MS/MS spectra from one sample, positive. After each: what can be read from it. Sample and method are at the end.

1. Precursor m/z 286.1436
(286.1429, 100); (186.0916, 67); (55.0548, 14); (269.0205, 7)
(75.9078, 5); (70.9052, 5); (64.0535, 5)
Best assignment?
Ion C17H20NO3+, likely [M+H]+ of C17H19NO3; structure open. RT = 2.2 min.
Peak formulas, by exact mass: m/z 55.0548 C4H7+; m/z 186.0916 C12H12NO+; m/z 286.1429 C17H20NO3+ precursor

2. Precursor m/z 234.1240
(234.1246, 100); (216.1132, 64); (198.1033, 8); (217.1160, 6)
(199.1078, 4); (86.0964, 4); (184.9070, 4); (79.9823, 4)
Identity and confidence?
Ion C12H16N3O2+, likely [M+H]+ of C12H15N3O2; structure open. A better scan would help confirm this. RT = 2.3 min.
Peak formulas, by exact mass: m/z 86.0964 C5H12N+; m/z 198.1033 C12H12N3+ (2 H2O lost); m/z 216.1132 C12H14N3O+ (H2O lost); m/z 234.1246 C12H16N3O2+ precursor

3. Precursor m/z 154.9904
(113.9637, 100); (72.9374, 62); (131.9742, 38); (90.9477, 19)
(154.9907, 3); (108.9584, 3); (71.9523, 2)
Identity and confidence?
Reads as inorganic or metal-containing ion. RT = 2.1 min

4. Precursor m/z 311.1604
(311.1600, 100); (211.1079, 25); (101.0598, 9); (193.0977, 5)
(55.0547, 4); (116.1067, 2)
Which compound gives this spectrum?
Ion formula probably C15H23N2O5+. A better scan would help confirm this. RT = 2.3 min.
Peak formulas, by exact mass: m/z 55.0547 C4H7+; m/z 101.0598 C5H9O2+; m/z 116.1067 C6H14NO+; m/z 193.0977 C10H13N2O2+; m/z 211.1079 C10H15N2O3+; m/z 311.1600 C15H23N2O5+ precursor

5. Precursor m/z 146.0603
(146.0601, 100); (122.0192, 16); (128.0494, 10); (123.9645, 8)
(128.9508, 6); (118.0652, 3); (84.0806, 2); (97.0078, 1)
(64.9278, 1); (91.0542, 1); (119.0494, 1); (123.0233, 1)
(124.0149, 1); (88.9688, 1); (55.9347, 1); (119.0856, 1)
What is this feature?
Composition C9H8NO+; not identified further. RT = 2.3 min

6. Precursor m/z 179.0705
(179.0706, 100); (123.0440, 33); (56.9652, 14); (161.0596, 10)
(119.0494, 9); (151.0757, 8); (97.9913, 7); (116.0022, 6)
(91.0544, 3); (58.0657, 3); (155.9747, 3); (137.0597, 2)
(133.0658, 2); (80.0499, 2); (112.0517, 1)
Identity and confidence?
Ion C10H11O3+, likely [M+H]+ of C10H10O3; structure open. RT = 2.2 min.
Ranked candidates for C10H10O3 [M+H]+: 5,6-dihydroxy-2-methyl-2,3-dihydroinden-1-one, CC1Cc2cc(O)c(O)cc2C1=O, p=0.09; Coniferyl aldehyde, COc1cc(C=CC=O)ccc1O, p=0.05; other, p=0.86
Peak formulas, by exact mass: m/z 91.0544 C7H7+ (C3H4O3 lost); m/z 119.0494 C8H7O+ (C2H4O2 lost); m/z 123.0440 C7H7O2+ (C3H4O lost); m/z 133.0658 C9H9O+ (CH2O2 lost); m/z 137.0597 C8H9O2+ (C2H2O lost); m/z 151.0757 C9H11O2+ (CO lost); m/z 161.0596 C10H9O2+ (H2O lost); m/z 179.0706 C10H11O3+ precursor

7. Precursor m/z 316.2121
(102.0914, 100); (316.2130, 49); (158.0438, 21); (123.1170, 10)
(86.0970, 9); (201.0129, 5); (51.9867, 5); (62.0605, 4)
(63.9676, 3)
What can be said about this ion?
Ion C16H30NO5+, likely [M+H]+ of C16H29NO5; structure open. RT = 2.1 min.
Peak formulas, by exact mass: m/z 86.0970 C5H12N+; m/z 102.0914 C5H12NO+; m/z 123.1170 C9H15+; m/z 316.2130 C16H30NO5+ precursor

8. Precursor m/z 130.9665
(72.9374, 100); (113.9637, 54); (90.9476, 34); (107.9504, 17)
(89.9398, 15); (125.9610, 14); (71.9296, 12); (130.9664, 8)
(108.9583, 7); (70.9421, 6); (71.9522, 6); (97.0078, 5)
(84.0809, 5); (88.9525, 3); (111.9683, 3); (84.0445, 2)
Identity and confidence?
Reads as inorganic or metal-containing ion. RT = 2.1 min

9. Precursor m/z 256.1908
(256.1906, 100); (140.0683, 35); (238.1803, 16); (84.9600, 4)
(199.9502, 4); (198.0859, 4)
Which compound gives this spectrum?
Ion formula probably C14H26NO3+. RT = 2.1 min

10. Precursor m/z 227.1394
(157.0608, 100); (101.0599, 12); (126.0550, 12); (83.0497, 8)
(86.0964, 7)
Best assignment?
Ion formula probably C11H19N2O3+. RT = 2.3 min.
Ranked candidates for C11H18N2O3 [M+H]+: Amobarbital, CCC1(CCC(C)C)C(=O)N=C(O)NC1=O, p=0.26; other, p=0.74
Peak formulas, by exact mass: m/z 83.0497 C5H7O+; m/z 86.0964 C5H12N+; m/z 101.0599 C5H9O2+; m/z 126.0550 C6H8NO2+; m/z 157.0608 C6H9N2O3+ (C5H10 lost)

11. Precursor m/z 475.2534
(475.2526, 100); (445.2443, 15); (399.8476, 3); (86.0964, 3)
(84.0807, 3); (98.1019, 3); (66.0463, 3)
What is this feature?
Ion formula probably C22H36N4NaO6+. This ion alone may not settle the call. RT = 2.3 min

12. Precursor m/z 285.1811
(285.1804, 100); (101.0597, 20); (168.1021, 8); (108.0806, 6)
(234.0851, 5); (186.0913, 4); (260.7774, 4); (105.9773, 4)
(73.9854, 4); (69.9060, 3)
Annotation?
Ion C14H25N2O4+, likely [M+H]+ of C14H24N2O4; structure open. A better scan would help confirm this. RT = 2.3 min.
Peak formulas, by exact mass: m/z 101.0597 C5H9O2+; m/z 108.0806 C7H10N+; m/z 168.1021 C9H14NO2+; m/z 186.0913 C12H12NO+ (C2H13NO3 lost); m/z 285.1804 C14H25N2O4+ precursor

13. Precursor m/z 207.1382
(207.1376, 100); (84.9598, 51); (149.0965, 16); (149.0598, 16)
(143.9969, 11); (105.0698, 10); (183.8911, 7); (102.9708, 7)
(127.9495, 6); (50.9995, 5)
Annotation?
Composition C13H19O2+; not identified further. A better scan would help confirm this. RT = 2.3 min

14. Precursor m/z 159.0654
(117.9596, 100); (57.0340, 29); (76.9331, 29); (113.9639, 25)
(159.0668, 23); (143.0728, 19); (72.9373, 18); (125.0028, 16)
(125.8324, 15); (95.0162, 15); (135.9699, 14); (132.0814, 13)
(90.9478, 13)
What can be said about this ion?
Reads as inorganic or metal-containing ion. A better scan would help confirm this. RT = 2.2 min

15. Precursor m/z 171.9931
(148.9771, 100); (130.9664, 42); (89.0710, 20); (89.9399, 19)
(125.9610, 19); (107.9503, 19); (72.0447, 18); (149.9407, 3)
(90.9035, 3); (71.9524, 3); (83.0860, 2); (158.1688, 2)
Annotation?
Reads as inorganic or metal-containing ion. RT = 2.0 min

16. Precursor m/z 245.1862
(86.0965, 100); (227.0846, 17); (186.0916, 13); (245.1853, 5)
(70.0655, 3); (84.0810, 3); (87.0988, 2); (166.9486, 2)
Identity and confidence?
Ion C12H25N2O3+, likely [M+H]+ of C12H24N2O3; structure open. Likely class: Carboxylic acids and derivatives. RT = 2.3 min.
Ranked candidates for C12H24N2O3 [M+H]+: Leucylleucine, CC(C)CC(N)C(=O)NC(CC(C)C)C(=O)O, p=0.30; H-Leu-Ile-OH, CCC(C)C(NC(=O)C(N)CC(C)C)C(=O)O, p=0.04; H-Ile-Leu-OH, CCC(C)C(N)C(=O)NC(CC(C)C)C(=O)O, p=0.03; other, p=0.63
Peak formulas, by exact mass: m/z 86.0965 C5H12N+; m/z 245.1853 C12H25N2O3+ precursor

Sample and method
Organism or sample type: Rattus norvegicus
Mass spectrometer: Q Exactive
Extract: 50% MeOH
Method: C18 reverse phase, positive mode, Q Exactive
Material: cecum
Setting: site MI
Study: CMI - SEED - Cecum Metabolomics
